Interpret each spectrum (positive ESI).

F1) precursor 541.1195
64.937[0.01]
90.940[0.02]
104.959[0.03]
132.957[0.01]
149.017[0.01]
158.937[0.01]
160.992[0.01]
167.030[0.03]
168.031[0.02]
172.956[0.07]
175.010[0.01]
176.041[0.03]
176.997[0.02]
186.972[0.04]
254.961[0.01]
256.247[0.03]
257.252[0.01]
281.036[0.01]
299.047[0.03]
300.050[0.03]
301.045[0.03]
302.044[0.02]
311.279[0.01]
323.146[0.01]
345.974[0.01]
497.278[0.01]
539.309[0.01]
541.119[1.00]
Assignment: Likely inorganic or metal-containing ion. A better scan would help confirm this. Elutes at 7.7 min.

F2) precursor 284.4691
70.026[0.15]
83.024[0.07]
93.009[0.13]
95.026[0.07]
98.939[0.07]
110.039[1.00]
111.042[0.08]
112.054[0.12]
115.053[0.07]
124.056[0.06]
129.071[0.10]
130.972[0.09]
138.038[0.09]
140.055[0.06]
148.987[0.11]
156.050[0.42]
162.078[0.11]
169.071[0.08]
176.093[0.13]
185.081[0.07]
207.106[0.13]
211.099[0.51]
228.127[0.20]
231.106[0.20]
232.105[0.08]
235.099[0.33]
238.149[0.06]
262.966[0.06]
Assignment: Unknown. Elutes at 9.9 min.

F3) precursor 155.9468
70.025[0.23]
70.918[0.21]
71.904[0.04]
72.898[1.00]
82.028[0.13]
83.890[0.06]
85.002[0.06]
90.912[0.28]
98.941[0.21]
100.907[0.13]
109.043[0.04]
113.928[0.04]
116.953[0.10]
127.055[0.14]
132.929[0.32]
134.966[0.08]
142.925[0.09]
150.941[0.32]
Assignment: Likely inorganic or metal-containing ion. Elutes at 10.0 min.

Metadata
Acquired on: impact HD
This injection: run type: blank
Dataset: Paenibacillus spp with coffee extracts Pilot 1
Keywords: Paenibacillus, Coffee
Repository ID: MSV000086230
